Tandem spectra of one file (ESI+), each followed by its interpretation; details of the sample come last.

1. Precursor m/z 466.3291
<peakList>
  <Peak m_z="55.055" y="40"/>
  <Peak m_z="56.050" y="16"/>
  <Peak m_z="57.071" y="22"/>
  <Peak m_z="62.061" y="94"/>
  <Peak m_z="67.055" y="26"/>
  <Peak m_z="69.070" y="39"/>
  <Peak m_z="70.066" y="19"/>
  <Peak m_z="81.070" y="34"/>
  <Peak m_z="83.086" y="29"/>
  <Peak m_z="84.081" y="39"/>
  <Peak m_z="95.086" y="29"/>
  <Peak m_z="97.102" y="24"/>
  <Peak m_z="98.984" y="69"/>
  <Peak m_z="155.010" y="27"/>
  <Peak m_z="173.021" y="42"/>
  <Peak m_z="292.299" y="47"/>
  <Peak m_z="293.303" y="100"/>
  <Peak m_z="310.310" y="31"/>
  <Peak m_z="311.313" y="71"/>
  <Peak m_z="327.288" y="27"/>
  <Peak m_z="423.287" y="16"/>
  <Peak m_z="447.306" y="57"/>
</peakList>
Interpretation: Tentative composition C23H49NO6P+. Confidence 0.89. Elutes at 178 s.
Assigned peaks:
- m/z 423.287 C21H44O6P+ (C2H5N lost)
- m/z 310.310 C20H40NO+ (C3H9O5P lost)
- m/z 292.299 C20H38N+ (C3H11O6P lost)
- m/z 173.021 C3H10O6P+
- m/z 155.010 C3H8O5P+
- m/z 98.984 H4O4P+
- m/z 97.102 C7H13+
- m/z 95.086 C7H11+
- m/z 84.081 C5H10N+
- m/z 83.086 C6H11+
- m/z 81.070 C6H9+
- m/z 70.066 C4H8N+
- m/z 69.070 C5H9+
- m/z 67.055 C5H7+
- m/z 62.061 C2H8NO+
- m/z 57.071 C4H9+
- m/z 56.050 C3H6N+
- m/z 55.055 C4H7+

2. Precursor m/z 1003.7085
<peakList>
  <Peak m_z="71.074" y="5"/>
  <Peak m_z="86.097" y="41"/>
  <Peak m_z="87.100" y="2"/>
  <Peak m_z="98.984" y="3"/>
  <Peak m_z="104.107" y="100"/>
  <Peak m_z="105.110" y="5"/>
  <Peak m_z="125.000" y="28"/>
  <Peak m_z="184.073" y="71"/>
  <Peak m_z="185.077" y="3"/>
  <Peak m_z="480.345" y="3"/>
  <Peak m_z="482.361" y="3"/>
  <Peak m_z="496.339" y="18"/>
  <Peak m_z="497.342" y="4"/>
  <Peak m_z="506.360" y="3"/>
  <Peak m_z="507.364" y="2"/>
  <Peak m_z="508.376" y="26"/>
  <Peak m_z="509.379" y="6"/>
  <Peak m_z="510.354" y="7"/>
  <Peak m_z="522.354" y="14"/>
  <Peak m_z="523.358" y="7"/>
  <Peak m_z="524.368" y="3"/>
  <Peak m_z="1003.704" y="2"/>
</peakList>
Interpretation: Low-mass fragments fit 104.107 C5H14NO+, 86.097 C5H12N+. Possible markers: 104.107 (choline). Elutes at 180 s.

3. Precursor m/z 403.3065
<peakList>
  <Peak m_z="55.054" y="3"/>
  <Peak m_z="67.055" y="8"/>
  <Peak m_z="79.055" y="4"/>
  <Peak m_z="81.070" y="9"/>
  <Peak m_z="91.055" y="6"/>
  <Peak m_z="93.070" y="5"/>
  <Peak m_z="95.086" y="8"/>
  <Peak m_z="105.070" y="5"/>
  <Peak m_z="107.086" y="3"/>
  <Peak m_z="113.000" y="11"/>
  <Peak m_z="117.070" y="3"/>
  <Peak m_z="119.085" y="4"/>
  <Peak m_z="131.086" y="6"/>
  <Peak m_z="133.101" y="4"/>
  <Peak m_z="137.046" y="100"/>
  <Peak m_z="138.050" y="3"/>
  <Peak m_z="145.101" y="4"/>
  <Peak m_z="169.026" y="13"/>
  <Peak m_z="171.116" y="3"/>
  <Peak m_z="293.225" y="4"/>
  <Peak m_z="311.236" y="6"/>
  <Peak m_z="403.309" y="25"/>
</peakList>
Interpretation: Formula candidates: C23H47OS2+ (score 0.37, explains 76%). Low-mass fragments fit 131.086 C10H11+, 95.086 C7H11+, 93.070 C7H9+, 91.055 C7H7+, 81.070 C6H9+, 67.055 C5H7+. Elutes at 189 s.

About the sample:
Sample origin: Mus musculus
Acquired on: Q Exactive Plus
Study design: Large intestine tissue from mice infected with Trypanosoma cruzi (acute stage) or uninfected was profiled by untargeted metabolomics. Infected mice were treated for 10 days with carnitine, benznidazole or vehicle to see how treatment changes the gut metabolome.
Sample metadata: time: 10 days of treatment; intestine segment position: C; treatment: carnitine; health: acute Chagas disease (T. cruzi infected); material: large intestine tissue
Data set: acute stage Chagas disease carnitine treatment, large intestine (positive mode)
